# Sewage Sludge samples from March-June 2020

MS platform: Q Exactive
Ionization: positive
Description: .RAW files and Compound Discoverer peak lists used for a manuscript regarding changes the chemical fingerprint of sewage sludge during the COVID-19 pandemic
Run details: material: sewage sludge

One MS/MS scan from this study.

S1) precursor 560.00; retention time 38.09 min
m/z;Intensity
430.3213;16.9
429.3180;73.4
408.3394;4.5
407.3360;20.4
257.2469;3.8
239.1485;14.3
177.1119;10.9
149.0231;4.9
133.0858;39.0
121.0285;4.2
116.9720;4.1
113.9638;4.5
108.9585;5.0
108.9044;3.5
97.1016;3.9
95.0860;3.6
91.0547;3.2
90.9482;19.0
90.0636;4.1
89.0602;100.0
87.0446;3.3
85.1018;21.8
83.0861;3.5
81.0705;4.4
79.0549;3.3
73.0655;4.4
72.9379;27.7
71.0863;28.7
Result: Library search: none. No formula scored well. Low-mass fragments fit 89.0602 C4H9O2+, 85.1018 C6H13+, 71.0863 C5H11+.
